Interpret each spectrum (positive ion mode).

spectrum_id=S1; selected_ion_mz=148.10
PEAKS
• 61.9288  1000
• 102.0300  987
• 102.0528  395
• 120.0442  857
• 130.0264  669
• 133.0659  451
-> Likely inorganic or metal-containing ion. A better scan would help confirm this. Elutes at 8.4 min.

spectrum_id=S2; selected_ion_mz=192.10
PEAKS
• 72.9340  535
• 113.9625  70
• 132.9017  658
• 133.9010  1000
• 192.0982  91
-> Likely inorganic or metal-containing ion. A better scan would help confirm this. Elutes at 8.4 min.

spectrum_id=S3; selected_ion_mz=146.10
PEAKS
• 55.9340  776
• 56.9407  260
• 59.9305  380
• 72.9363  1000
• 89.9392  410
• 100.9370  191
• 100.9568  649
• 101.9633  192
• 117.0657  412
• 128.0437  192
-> Likely inorganic or metal-containing ion. The spectrum may be mixed. Elutes at 8.4 min.

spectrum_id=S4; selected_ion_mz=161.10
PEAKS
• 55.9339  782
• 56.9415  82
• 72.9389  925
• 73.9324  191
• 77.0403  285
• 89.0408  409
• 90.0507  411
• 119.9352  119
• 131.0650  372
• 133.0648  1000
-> Likely inorganic or metal-containing ion. A better scan would help confirm this. Elutes at 8.4 min.

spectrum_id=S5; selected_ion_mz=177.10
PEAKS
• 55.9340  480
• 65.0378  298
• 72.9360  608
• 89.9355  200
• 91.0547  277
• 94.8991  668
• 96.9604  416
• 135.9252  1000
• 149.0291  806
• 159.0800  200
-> Likely inorganic or metal-containing ion. A better scan would help confirm this. Elutes at 8.4 min.

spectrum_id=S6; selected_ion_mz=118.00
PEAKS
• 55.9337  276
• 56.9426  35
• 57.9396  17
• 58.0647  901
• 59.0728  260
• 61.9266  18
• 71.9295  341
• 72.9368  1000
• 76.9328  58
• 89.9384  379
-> Likely inorganic or metal-containing ion. Elutes at 8.4 min.

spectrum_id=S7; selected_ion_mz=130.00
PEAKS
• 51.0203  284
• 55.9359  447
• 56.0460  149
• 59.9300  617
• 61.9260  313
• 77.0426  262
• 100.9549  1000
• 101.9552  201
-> Likely inorganic or metal-containing ion. Elutes at 8.4 min.

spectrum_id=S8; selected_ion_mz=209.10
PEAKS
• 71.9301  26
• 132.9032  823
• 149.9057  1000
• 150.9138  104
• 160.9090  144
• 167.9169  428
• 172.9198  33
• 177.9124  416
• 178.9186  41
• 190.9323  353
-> Likely inorganic or metal-containing ion. Elutes at 8.5 min.

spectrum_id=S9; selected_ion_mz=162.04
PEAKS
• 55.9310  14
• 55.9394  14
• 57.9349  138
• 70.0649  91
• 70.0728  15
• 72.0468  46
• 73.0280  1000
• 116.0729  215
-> No formula scored well. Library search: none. Elutes at 8.5 min.

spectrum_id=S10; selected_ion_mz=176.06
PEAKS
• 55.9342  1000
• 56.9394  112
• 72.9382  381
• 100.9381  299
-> Likely inorganic or metal-containing ion. A better scan would help confirm this. Elutes at 8.5 min.

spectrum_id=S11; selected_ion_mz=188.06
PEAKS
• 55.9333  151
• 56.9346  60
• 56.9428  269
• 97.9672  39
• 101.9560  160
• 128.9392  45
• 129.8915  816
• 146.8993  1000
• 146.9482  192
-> Likely inorganic or metal-containing ion. Elutes at 8.5 min.

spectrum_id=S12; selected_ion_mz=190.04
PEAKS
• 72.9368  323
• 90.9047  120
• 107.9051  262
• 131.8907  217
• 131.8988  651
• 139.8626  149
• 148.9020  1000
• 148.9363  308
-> Likely inorganic or metal-containing ion. Elutes at 8.5 min.

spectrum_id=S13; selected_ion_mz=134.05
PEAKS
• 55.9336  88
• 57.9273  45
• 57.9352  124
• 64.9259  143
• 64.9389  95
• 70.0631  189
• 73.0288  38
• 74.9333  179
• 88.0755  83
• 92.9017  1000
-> Likely inorganic or metal-containing ion. A better scan would help confirm this. Elutes at 8.5 min.

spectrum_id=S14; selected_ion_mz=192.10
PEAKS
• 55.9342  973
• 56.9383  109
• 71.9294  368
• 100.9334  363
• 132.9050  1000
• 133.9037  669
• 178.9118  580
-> Likely inorganic or metal-containing ion. Elutes at 8.5 min.

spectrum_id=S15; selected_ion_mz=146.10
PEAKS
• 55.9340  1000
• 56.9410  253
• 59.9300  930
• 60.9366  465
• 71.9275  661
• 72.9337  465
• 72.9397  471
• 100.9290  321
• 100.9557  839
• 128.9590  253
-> Likely inorganic or metal-containing ion. Elutes at 8.5 min.

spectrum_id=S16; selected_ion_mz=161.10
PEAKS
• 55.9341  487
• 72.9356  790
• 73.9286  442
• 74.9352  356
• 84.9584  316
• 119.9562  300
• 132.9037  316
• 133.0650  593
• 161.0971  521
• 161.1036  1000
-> Likely inorganic or metal-containing ion. A better scan would help confirm this. Elutes at 8.5 min.

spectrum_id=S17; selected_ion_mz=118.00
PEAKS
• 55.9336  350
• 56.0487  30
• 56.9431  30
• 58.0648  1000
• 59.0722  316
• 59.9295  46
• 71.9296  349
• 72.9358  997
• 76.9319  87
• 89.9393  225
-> Likely inorganic or metal-containing ion. Elutes at 8.5 min.

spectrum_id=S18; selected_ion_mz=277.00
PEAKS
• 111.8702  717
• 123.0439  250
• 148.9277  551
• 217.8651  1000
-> Likely inorganic or metal-containing ion. A better scan would help confirm this. Elutes at 8.5 min.

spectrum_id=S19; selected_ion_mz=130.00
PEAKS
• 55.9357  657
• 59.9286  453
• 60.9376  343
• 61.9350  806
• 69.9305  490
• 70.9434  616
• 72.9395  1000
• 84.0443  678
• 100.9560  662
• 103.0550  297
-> Likely inorganic or metal-containing ion. Elutes at 8.5 min.

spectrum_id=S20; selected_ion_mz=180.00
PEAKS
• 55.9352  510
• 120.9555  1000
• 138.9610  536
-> Likely inorganic or metal-containing ion. A better scan would help confirm this. Elutes at 8.5 min.

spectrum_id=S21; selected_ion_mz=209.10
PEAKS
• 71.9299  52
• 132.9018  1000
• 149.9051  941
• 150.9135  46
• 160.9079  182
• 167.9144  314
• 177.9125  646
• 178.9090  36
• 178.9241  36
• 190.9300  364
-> Likely inorganic or metal-containing ion. Elutes at 8.5 min.

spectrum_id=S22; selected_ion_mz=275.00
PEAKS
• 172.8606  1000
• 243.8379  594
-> Likely inorganic or metal-containing ion. Elutes at 8.5 min.

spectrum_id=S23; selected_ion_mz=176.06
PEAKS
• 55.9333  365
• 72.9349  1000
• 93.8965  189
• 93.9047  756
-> Likely inorganic or metal-containing ion. A better scan would help confirm this. Elutes at 8.5 min.

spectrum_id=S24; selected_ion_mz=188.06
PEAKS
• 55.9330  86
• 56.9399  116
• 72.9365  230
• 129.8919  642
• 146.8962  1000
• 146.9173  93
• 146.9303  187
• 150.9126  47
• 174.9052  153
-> Likely inorganic or metal-containing ion. Elutes at 8.5 min.

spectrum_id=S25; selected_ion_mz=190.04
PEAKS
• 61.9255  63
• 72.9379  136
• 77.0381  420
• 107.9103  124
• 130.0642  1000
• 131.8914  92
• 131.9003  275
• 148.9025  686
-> Likely inorganic or metal-containing ion. A better scan would help confirm this. Elutes at 8.5 min.

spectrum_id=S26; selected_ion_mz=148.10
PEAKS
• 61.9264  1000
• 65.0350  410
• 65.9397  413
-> Likely inorganic or metal-containing ion. A better scan would help confirm this. Elutes at 8.5 min.

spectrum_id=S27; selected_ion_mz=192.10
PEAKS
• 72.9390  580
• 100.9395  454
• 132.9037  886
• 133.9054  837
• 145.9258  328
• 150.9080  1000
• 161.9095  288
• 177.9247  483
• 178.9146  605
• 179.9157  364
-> Likely inorganic or metal-containing ion. Elutes at 8.5 min.

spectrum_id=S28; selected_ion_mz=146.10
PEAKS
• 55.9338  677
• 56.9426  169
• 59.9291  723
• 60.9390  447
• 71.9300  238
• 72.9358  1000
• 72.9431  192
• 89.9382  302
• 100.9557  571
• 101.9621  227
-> Likely inorganic or metal-containing ion. Elutes at 8.5 min.

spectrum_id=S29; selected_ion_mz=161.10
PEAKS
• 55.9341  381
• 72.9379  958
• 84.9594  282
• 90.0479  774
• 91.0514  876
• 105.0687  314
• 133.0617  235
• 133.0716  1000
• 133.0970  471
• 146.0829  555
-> Likely inorganic or metal-containing ion. A better scan would help confirm this. Elutes at 8.5 min.

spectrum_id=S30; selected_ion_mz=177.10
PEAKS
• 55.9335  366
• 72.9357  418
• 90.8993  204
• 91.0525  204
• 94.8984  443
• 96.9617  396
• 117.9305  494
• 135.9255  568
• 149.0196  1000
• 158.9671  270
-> Likely inorganic or metal-containing ion. A better scan would help confirm this. Elutes at 8.5 min.

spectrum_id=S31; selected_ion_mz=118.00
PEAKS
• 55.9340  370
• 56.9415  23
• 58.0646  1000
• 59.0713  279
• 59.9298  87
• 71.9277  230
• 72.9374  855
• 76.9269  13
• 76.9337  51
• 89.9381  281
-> Likely inorganic or metal-containing ion. Elutes at 8.5 min.

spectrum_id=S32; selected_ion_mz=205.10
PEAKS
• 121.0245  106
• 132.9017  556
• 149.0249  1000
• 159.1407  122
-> Likely inorganic or metal-containing ion. A better scan would help confirm this. Elutes at 8.5 min.

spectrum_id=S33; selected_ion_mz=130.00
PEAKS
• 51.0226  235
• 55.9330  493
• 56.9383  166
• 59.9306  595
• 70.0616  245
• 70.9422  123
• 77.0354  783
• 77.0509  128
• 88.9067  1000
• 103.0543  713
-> Likely inorganic or metal-containing ion. A better scan would help confirm this. Elutes at 8.5 min.

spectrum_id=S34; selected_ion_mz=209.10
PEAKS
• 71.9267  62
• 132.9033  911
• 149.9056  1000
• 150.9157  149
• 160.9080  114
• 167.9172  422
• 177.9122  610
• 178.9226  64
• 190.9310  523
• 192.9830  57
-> Likely inorganic or metal-containing ion. The spectrum may be mixed. Elutes at 8.5 min.

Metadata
MS platform: ABI Sciex 5600 TripleTOF
Preparation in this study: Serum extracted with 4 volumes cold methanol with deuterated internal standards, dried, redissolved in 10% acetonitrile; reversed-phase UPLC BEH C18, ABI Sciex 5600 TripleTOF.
Run type: standard
Run details: material: Blood (serum); chromatography: Reversed phase; ACQUITY UPLC BEH C18 (100 x 2.1mm,1.7um)
Dataset: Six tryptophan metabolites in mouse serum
